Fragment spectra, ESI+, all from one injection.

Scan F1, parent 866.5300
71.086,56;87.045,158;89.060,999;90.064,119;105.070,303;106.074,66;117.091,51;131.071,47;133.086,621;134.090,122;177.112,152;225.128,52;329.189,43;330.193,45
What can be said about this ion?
Small ions: 133.086 C6H13O3+, 117.091 C6H13O2+, 105.070 C8H9+, 89.060 C4H9O2+, 87.045 C4H7O2+, 71.086 C5H11+. Possible markers: 133.086 (polyethylene glycol unit), 89.060 (polyethylene glycol unit). No formula scored well. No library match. Retention time: 18.6 min.

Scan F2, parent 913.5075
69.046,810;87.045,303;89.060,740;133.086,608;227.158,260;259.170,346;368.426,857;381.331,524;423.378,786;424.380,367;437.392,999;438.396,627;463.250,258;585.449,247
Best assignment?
Small ions: 133.086 C6H13O3+, 89.060 C4H9O2+, 87.045 C4H7O2+, 69.046 C3H5N2+. Possible markers: 133.086 (polyethylene glycol unit), 89.060 (polyethylene glycol unit). No formula scored well. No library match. Retention time: 18.5 min.

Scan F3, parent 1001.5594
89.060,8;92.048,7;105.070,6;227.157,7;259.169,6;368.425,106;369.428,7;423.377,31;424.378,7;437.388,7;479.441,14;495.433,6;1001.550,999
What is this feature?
Small ions: 105.070 C8H9+, 89.060 C4H9O2+. No formula scored well. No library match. Retention time: 18.5 min.

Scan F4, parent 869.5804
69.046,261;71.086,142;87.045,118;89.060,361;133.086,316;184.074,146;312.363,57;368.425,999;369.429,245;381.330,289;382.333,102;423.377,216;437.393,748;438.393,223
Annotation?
Small ions: 133.086 C6H13O3+, 89.060 C4H9O2+, 87.045 C4H7O2+, 71.086 C5H11+. Possible markers: 133.086 (polyethylene glycol unit), 89.060 (polyethylene glycol unit). No formula scored well. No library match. Retention time: 18.6 min.

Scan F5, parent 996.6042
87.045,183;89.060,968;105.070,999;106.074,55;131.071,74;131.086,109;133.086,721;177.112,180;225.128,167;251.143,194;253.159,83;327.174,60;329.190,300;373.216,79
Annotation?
Small ions: 133.086 C6H13O3+, 131.086 C10H11+, 131.071 C6H11O3+, 105.070 C8H9+, 89.060 C4H9O2+, 87.045 C4H7O2+. Possible markers: 133.086 (polyethylene glycol unit), 89.060 (polyethylene glycol unit). No formula scored well. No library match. Retention time: 18.5 min.

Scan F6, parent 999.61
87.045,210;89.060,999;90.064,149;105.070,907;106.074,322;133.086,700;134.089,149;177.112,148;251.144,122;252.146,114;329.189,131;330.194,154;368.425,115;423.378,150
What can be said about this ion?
Small ions: 133.086 C6H13O3+, 105.070 C8H9+, 89.060 C4H9O2+, 87.045 C4H7O2+. Possible markers: 133.086 (polyethylene glycol unit), 89.060 (polyethylene glycol unit). No formula scored well. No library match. Retention time: 18.5 min.

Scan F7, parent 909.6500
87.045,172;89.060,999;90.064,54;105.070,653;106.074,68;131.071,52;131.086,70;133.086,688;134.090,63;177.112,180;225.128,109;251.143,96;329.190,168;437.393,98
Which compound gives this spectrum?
Small ions: 133.086 C6H13O3+, 131.086 C10H11+, 131.071 C6H11O3+, 105.070 C8H9+, 89.060 C4H9O2+, 87.045 C4H7O2+. Possible markers: 133.086 (polyethylene glycol unit), 89.060 (polyethylene glycol unit). No formula scored well. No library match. Retention time: 18.6 min.

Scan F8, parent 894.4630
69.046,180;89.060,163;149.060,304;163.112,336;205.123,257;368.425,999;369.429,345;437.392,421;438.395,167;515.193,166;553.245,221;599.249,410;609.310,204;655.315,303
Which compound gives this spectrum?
Small ions: 163.112 C11H15O+, 89.060 C4H9O2+, 69.046 C3H5N2+. Possible markers: 89.060 (polyethylene glycol unit). No formula scored well. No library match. Retention time: 18.5 min.

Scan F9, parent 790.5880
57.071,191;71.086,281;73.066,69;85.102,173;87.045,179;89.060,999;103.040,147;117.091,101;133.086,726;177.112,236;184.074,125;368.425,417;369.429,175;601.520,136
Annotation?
Small ions: 133.086 C6H13O3+, 117.091 C6H13O2+, 103.040 C4H7O3+, 89.060 C4H9O2+, 87.045 C4H7O2+, 85.102 C6H13+, 73.066 C4H9O+, 71.086 C5H11+. Possible markers: 133.086 (polyethylene glycol unit), 89.060 (polyethylene glycol unit). No formula scored well. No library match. Retention time: 18.5 min.

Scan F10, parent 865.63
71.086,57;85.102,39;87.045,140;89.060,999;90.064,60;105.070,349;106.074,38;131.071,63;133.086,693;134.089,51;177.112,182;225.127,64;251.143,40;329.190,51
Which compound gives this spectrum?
Small ions: 133.086 C6H13O3+, 131.071 C6H11O3+, 105.070 C8H9+, 89.060 C4H9O2+, 87.045 C4H7O2+, 71.086 C5H11+. Possible markers: 133.086 (polyethylene glycol unit), 89.060 (polyethylene glycol unit). No formula scored well. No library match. Retention time: 18.6 min.

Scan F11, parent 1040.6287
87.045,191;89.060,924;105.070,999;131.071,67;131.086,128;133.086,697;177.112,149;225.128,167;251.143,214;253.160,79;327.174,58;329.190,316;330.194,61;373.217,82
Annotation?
Small ions: 133.086 C6H13O3+, 131.086 C10H11+, 131.071 C6H11O3+, 105.070 C8H9+, 89.060 C4H9O2+, 87.045 C4H7O2+. Possible markers: 133.086 (polyethylene glycol unit), 89.060 (polyethylene glycol unit). No formula scored well. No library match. Retention time: 18.4 min.

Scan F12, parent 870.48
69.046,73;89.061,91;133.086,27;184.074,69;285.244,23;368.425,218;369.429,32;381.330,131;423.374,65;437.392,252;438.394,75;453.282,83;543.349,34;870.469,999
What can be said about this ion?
Small ions: 89.061 C4H9O2+, 69.046 C3H5N2+. Possible markers: 89.061 (polyethylene glycol unit). No formula scored well. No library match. Retention time: 18.6 min.

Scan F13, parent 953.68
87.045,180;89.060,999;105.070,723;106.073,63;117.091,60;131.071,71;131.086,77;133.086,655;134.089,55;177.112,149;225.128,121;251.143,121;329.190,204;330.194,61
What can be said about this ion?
Small ions: 133.086 C6H13O3+, 131.086 C10H11+, 131.071 C6H11O3+, 117.091 C6H13O2+, 105.070 C8H9+, 89.060 C4H9O2+, 87.045 C4H7O2+. Possible markers: 133.086 (polyethylene glycol unit), 89.060 (polyethylene glycol unit). No formula scored well. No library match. Retention time: 18.6 min.

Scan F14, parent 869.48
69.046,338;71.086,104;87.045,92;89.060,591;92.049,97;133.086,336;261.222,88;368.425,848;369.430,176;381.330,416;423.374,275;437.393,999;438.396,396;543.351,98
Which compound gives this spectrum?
Small ions: 133.086 C6H13O3+, 89.060 C4H9O2+, 87.045 C4H7O2+, 71.086 C5H11+, 69.046 C3H5N2+. Possible markers: 133.086 (polyethylene glycol unit), 89.060 (polyethylene glycol unit). No formula scored well. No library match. Retention time: 18.6 min.

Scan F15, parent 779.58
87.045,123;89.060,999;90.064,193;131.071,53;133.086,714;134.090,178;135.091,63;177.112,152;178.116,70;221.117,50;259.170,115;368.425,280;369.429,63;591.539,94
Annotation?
Small ions: 133.086 C6H13O3+, 131.071 C6H11O3+, 89.060 C4H9O2+, 87.045 C4H7O2+. Possible markers: 133.086 (polyethylene glycol unit), 89.060 (polyethylene glycol unit). No formula scored well. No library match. Retention time: 18.5 min.

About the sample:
Organism or sample type: Nostoc punctiforme
MS platform: Q Exactive
Preparation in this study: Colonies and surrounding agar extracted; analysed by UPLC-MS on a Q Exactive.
Strain: ATCC 29133 (PCC 73102)
Genotype: pks2 knockout
Title: Nostoc punctiforme ATCC 29133
MassIVE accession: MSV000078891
